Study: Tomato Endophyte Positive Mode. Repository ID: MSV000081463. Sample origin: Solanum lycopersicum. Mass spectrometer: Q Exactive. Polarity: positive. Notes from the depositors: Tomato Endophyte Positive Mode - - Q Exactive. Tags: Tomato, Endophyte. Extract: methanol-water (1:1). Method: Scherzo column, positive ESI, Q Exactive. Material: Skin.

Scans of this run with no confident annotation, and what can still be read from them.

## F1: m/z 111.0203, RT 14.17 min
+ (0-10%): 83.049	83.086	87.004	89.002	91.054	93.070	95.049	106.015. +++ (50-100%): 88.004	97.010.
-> Not annotated.

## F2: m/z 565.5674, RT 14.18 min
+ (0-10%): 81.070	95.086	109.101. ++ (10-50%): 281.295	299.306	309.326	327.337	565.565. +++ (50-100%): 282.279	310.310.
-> [M+H]+ of C36H72N2O2; probably N-[2-(hexadecanoylamino)ethyl]octadecanamide, CCCCCCCCCCCCCCCCCC(=O)NCCNC(=O)CCCCCCCCCCCCCCC or a near isomer.
Possible structures for C36H72N2O2 [M+H]+ (probability): N-[2-(hexadecanoylamino)ethyl]octadecanamide, CCCCCCCCCCCCCCCCCC(=O)NCCNC(=O)CCCCCCCCCCCCCCC, p=0.72 | other, p=0.28
Annotated peaks: 565.565 C36H73N2O2+ (precursor) | 327.337 C20H43N2O+ | 310.310 C20H40NO+ | 309.326 C20H41N2+ | 299.306 C18H39N2O+ | 282.279 C18H36NO+ | 281.295 C18H37N2+ | 95.086 C7H11+ | 81.070 C6H9+

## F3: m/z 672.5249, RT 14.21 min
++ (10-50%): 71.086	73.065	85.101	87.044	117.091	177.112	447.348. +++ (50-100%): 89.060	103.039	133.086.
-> [M+NH4]+ of C34H70O11; a weak lead is CCCCCCCCCCCCCCOCCOCCOCCOCCOCCOCCOCCOCCOCCOCCO or something close to it. This scan alone may not settle the call.
Possible structures for C34H70O11 [M+NH4]+ (probability): CCCCCCCCCCCCCCOCCOCCOCCOCCOCCOCCOCCOCCOCCOCCO, p=0.54 | other, p=0.46
Annotated peaks: 177.112 C8H17O4+ | 133.086 C6H13O3+ | 117.091 C6H13O2+ | 103.039 C4H7O3+ | 89.060 C4H9O2+ | 87.044 C4H7O2+ | 85.101 C6H13+ | 73.065 C4H9O+ | 71.086 C5H11+

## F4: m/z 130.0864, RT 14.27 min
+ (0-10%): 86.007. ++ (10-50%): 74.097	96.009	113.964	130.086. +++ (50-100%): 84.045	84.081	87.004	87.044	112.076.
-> C6H12NO2+; most likely C6H11NO2 as [M+H]+. No structure assigned.
Annotated peaks: 130.086 C6H12NO2+ (precursor) | 112.076 C6H10NO+ (H2O lost) | 87.044 C4H7O2+ (C2H5N lost) | 84.081 C5H10N+ (CH2O2 lost) | 84.045 C4H6NO+ (C2H6O lost) | 74.097 C4H12N+ (C2O2 lost)

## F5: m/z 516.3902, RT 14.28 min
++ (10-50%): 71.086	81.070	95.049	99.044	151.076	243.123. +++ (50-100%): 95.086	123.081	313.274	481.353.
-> Ion formula probably C28H54NO7+.
Annotated peaks: 481.353 C28H49O6+ (H2O + NH3 lost) | 313.274 C19H37O3+ | 243.123 C12H19O5+ | 151.076 C9H11O2+ | 123.081 C8H11O+ | 99.044 C5H7O2+ | 95.086 C7H11+ | 95.049 C6H7O+ | 81.070 C6H9+ | 71.086 C5H11+

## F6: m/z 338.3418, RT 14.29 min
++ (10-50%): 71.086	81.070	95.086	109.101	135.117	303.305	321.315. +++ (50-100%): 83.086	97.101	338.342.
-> C22H44NO+; most likely C22H43NO as [M+H]+. No structure assigned.
Annotated peaks: 338.342 C22H44NO+ (precursor) | 321.315 C22H41O+ (NH3 lost) | 303.305 C22H39+ (H2O + NH3 lost) | 135.117 C10H15+ | 109.101 C8H13+ | 97.101 C7H13+ | 95.086 C7H11+ | 83.086 C6H11+ | 81.070 C6H9+ | 71.086 C5H11+

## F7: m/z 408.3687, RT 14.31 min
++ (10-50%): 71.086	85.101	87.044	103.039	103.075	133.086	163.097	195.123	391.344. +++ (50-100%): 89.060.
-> [M+NH4]+ of C22H46O5; a weak lead is 2-[2-[2-(2-tetradecoxyethoxy)ethoxy]ethoxy]ethanol, CCCCCCCCCCCCCCOCCOCCOCCOCCO or something close to it.
Possible structures for C22H46O5 [M+NH4]+ (probability): 2-[2-[2-(2-tetradecoxyethoxy)ethoxy]ethoxy]ethanol, CCCCCCCCCCCCCCOCCOCCOCCOCCO, p=0.20 | other, p=0.80
Annotated peaks: 391.344 C22H47O5+ (NH3 lost) | 195.123 C8H19O5+ | 163.097 C7H15O4+ | 103.075 C5H11O2+ | 103.039 C4H7O3+ | 87.044 C4H7O2+ | 85.101 C6H13+ | 71.086 C5H11+

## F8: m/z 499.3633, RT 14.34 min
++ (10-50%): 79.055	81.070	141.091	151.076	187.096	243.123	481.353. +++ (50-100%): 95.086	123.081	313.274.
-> Ion formula probably C28H51O7+.
Annotated peaks: 481.353 C28H49O6+ (H2O lost) | 313.274 C19H37O3+ (C9H14O4 lost) | 243.123 C12H19O5+ | 187.096 C9H15O4+ | 151.076 C9H11O2+ | 141.091 C8H13O2+ | 123.081 C8H11O+ | 95.086 C7H11+ | 81.070 C6H9+ | 79.055 C6H7+

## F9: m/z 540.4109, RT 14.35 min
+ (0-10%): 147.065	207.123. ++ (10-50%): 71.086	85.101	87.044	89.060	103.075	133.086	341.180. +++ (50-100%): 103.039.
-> [M+NH4]+ of C27H54O9; a weak lead is CCCCCCCCCCCCCOCCOCCOCCOCCOCCOCCOCC(=O)O or something close to it.
Possible structures for C27H54O9 [M+NH4]+ (probability): CCCCCCCCCCCCCOCCOCCOCCOCCOCCOCCOCC(=O)O, p=0.63 | other, p=0.37
Annotated peaks: 341.180 C14H29O9+ (C13H29N lost) | 207.123 C9H19O5+ | 147.065 C6H11O4+ | 133.086 C6H13O3+ | 103.075 C5H11O2+ | 103.039 C4H7O3+ | 89.060 C4H9O2+ | 87.044 C4H7O2+ | 85.101 C6H13+ | 71.086 C5H11+

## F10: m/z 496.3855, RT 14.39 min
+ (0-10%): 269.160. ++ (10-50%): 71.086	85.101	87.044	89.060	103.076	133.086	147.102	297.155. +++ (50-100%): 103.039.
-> [M+NH4]+ of C25H50O8; a weak lead is CCCCCCCCCCCCCOCCOCCOCCOCCOCCOCC(=O)O or something close to it.
Possible structures for C25H50O8 [M+NH4]+ (probability): CCCCCCCCCCCCCOCCOCCOCCOCCOCCOCC(=O)O, p=0.58 | other, p=0.42
Annotated peaks: 297.155 C12H25O8+ (C13H29N lost) | 269.160 C11H25O7+ | 147.102 C7H15O3+ | 133.086 C6H13O3+ | 103.076 C5H11O2+ | 103.039 C4H7O3+ | 89.060 C4H9O2+ | 87.044 C4H7O2+ | 85.101 C6H13+ | 71.086 C5H11+

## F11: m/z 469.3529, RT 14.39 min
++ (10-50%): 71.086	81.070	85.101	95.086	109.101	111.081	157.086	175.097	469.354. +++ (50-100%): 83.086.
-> Ion formula probably C27H49O6+.
Annotated peaks: 469.354 C27H49O6+ (precursor) | 175.097 C8H15O4+ | 157.086 C8H13O3+ | 111.081 C7H11O+ | 109.101 C8H13+ | 95.086 C7H11+ | 85.101 C6H13+ | 83.086 C6H11+ | 81.070 C6H9+ | 71.086 C5H11+

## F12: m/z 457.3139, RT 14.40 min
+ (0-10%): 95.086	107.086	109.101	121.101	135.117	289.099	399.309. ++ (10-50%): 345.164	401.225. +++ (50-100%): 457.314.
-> Ion formula C23H46NaO7+; adduct and structure open. This ion alone may not settle the call.

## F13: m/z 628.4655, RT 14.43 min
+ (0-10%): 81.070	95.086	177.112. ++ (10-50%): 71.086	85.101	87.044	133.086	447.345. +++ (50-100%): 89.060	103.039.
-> [M+NH4]+ of C31H62O11; a weak lead is CCCCCCCCCCCCCOCCOCCOCCOCCOCCOCCOCCOCCOCC(=O)O or something close to it.
Possible structures for C31H62O11 [M+NH4]+ (probability): CCCCCCCCCCCCCOCCOCCOCCOCCOCCOCCOCCOCCOCC(=O)O, p=0.55 | other, p=0.45
Annotated peaks: 177.112 C8H17O4+ | 133.086 C6H13O3+ | 103.039 C4H7O3+ | 95.086 C7H11+ | 89.060 C4H9O2+ | 87.044 C4H7O2+ | 85.101 C6H13+ | 81.070 C6H9+ | 71.086 C5H11+

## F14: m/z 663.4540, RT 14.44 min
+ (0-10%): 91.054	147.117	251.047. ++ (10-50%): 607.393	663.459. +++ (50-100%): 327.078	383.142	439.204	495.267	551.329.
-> Neutral losses: C4H8 to 607.393. Formula candidates: C42H64O4P+, score 0.54. The first would be C42H63O4P as [M+H]+. If C42H64O4P+: fragments: 607.393 C38H56O4P+, 551.329 C34H48O4P+, 495.267 C30H40O4P+, 439.204 C26H32O4P+, 383.142 C22H24O4P+, 327.078 C18H16O4P+, 251.047 C12H12O4P+, 147.117 C11H15+.

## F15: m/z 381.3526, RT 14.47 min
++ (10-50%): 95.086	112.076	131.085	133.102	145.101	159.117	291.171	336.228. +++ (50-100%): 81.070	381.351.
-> Fragments with one fitting formula: 159.117 C12H15+, 145.101 C11H13+, 131.085 C10H11+, 112.076 C6H10NO+, 95.086 C7H11+, 81.070 C6H9+.

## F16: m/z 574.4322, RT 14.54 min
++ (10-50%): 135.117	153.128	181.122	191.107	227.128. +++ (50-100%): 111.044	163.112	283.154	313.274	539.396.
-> Ion formula probably C31H60NO8+.
Annotated peaks: 539.396 C31H55O7+ (H2O + NH3 lost) | 313.274 C19H37O3+ | 283.154 C15H23O5+ | 227.128 C12H19O4+ | 191.107 C12H15O2+ | 181.122 C11H17O2+ | 163.112 C11H15O+ | 153.128 C10H17O+ | 135.117 C10H15+ | 111.044 C6H7O2+

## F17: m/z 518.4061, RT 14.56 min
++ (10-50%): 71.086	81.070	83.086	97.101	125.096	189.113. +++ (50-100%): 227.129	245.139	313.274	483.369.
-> Ion formula probably C28H56NO7+.
Annotated peaks: 483.369 C28H51O6+ (H2O + NH3 lost) | 313.274 C19H37O3+ | 245.139 C12H21O5+ | 227.129 C12H19O4+ | 189.113 C9H17O4+ | 125.096 C8H13O+ | 97.101 C7H13+ | 83.086 C6H11+ | 81.070 C6H9+ | 71.086 C5H11+

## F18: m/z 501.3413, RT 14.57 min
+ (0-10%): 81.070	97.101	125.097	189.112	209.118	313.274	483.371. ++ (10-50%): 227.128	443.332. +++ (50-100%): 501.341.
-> C25H50NaO8+; most likely C25H50O8 as [M+Na]+. No structure assigned. This ion alone may not settle the call.
Annotated peaks: 501.341 C25H50NaO8+ (precursor) | 313.274 C19H37O3+ (C6H13NaO5 lost) | 227.128 C12H19O4+ | 209.118 C12H17O3+ | 189.112 C9H17O4+ | 125.097 C8H13O+ | 97.101 C7H13+ | 81.070 C6H9+

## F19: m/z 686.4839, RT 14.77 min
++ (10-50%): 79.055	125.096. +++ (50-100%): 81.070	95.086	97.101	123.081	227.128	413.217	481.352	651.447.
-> Ion formula probably C37H68NO10+.
Annotated peaks: 651.447 C37H63O9+ (H2O + NH3 lost) | 481.352 C28H49O6+ | 413.217 C21H33O8+ | 227.128 C12H19O4+ | 125.096 C8H13O+ | 123.081 C8H11O+ | 97.101 C7H13+ | 95.086 C7H11+ | 81.070 C6H9+ | 79.055 C6H7+

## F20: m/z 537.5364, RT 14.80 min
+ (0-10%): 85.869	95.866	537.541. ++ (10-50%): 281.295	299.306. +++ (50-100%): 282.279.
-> [M+H]+ of C34H68N2O2; probably N-[2-(hexadecanoylamino)ethyl]hexadecanamide, CCCCCCCCCCCCCCCC(=O)NCCNC(=O)CCCCCCCCCCCCCCC or a near isomer.
Possible structures for C34H68N2O2 [M+H]+ (probability): N-[2-(hexadecanoylamino)ethyl]hexadecanamide, CCCCCCCCCCCCCCCC(=O)NCCNC(=O)CCCCCCCCCCCCCCC, p=0.73 | 2-hexyl-N-[2-(2-hexyldecanoylamino)ethyl]decanamide, CCCCCCCCC(CCCCCC)C(=O)NCCNC(=O)C(CCCCCC)CCCCCCCC, p=0.04 | other, p=0.23
Annotated peaks: 537.541 C34H69N2O2+ (precursor) | 299.306 C18H39N2O+ | 282.279 C18H36NO+ | 281.295 C18H37N2+

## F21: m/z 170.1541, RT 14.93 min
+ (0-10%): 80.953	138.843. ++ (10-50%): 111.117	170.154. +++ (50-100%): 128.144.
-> C10H20NO+; most likely C10H19NO as [M+H]+. No structure assigned.
Possible structures for C10H19NO [M+H]+ (probability): 1-(4-propan-2-ylpiperidin-1-yl)ethanone, CC(=O)N1CCC(C(C)C)CC1, p=0.08 | 1-(azonan-1-yl)ethanone, CC(=O)N1CCCCCCCC1, p=0.04 | other, p=0.88
Annotated peaks: 170.154 C10H20NO+ (precursor) | 128.144 C8H18N+ (C2H2O lost) | 111.117 C8H15+ (C2H5NO lost)

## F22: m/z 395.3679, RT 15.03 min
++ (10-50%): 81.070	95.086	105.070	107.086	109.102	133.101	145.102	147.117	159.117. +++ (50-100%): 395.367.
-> C29H47+; most likely C29H50O2 as [M+H-2H2O]+. No structure assigned.
Annotated peaks: 395.367 C29H47+ (precursor) | 159.117 C12H15+ | 147.117 C11H15+ | 145.102 C11H13+ | 133.101 C10H13+ | 109.102 C8H13+ | 107.086 C8H11+ | 105.070 C8H9+ | 95.086 C7H11+ | 81.070 C6H9+

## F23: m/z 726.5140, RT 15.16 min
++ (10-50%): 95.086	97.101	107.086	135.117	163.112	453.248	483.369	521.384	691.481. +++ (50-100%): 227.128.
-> C40H72NO10+; most likely C40H68O10 as [M+NH4]+. No structure assigned. This scan alone may not settle the call.
Annotated peaks: 691.481 C40H67O9+ (H2O + NH3 lost) | 521.384 C31H53O6+ | 483.369 C28H51O6+ | 453.248 C24H37O8+ | 227.128 C12H19O4+ | 163.112 C11H15O+ | 135.117 C10H15+ | 107.086 C8H11+ | 97.101 C7H13+ | 95.086 C7H11+

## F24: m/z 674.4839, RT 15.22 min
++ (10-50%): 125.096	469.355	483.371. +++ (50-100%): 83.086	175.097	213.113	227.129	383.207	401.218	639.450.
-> Ion formula probably C36H68NO10+.
Annotated peaks: 639.450 C36H63O9+ (H2O + NH3 lost) | 483.371 C28H51O6+ (C8H17NO4 lost) | 469.355 C27H49O6+ | 401.218 C20H33O8+ | 227.129 C12H19O4+ | 213.113 C11H17O4+ | 175.097 C8H15O4+ | 125.096 C8H13O+ | 83.086 C6H11+

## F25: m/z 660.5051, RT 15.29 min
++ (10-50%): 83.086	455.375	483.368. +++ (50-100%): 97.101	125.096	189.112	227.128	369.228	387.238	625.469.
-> Ion formula probably C36H70NO9+.
Annotated peaks: 625.469 C36H65O8+ (H2O + NH3 lost) | 483.368 C28H51O6+ (C8H19NO3 lost) | 455.375 C27H51O5+ | 387.238 C20H35O7+ | 227.128 C12H19O4+ | 189.112 C9H17O4+ | 125.096 C8H13O+ | 97.101 C7H13+ | 83.086 C6H11+

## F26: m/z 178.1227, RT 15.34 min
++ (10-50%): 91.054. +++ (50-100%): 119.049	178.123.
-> Ion formula C11H16NO+; adduct and structure open.
Possible structures for C11H16NO [M]+ (probability): trimethyl(phenacyl)azanium, C[N+](C)(C)CC(=O)c1ccccc1, p=0.28 | (2-formylphenyl)methyl-trimethylazanium, C[N+](C)(C)Cc1ccccc1C=O, p=0.18 | [(E)-2-(4-hydroxyphenyl)ethenyl]-trimethylazanium, C[N+](C)(C)C=Cc1ccc(O)cc1, p=0.13 | trimethyl-(4-methylbenzoyl)azanium, Cc1ccc(C(=O)[N+](C)(C)C)cc1, p=0.05 | other, p=0.36
Annotated peaks: 178.123 C11H16NO+ (precursor) | 119.049 C8H7O+ (C3H9N lost) | 91.054 C7H7+ (C4H9NO lost)

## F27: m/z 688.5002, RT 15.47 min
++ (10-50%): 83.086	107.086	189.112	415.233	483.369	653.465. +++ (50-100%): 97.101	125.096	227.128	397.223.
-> Ion formula probably C37H70NO10+.
Annotated peaks: 653.465 C37H65O9+ (H2O + NH3 lost) | 483.369 C28H51O6+ | 415.233 C21H35O8+ | 227.128 C12H19O4+ | 189.112 C9H17O4+ | 125.096 C8H13O+ | 107.086 C8H11+ | 97.101 C7H13+ | 83.086 C6H11+

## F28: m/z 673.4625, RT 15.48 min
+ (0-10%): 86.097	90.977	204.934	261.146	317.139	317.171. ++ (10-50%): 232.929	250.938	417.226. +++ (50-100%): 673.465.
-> Fragments with one fitting formula: 86.097 C5H12N+.

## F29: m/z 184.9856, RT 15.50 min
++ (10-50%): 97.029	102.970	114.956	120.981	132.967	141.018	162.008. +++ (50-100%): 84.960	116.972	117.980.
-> Reads as inorganic or metal-containing ion.

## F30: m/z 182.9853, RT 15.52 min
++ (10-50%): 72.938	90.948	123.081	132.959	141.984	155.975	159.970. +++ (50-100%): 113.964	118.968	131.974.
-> Reads as inorganic or metal-containing ion.

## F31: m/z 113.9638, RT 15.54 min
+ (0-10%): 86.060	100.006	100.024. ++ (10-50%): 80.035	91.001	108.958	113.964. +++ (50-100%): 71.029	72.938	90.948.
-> Likely iron adduct ion: FeC2H4NO+.

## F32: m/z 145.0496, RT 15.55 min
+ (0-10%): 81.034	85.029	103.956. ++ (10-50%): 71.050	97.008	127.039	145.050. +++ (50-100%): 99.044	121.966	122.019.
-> Ion formula C6H9O4+; adduct and structure open. Much of the strong signal is not assigned to this ion.

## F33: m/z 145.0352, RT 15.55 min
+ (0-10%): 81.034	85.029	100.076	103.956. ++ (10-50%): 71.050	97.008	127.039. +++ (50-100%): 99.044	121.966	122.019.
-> Fragments with one fitting formula: 99.044 C5H7O2+, 85.029 C4H5O2+.

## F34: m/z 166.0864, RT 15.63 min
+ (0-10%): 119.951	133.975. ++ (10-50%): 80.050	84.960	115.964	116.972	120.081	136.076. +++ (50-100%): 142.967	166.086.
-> Ion formula C9H12NO2+; adduct and structure open.
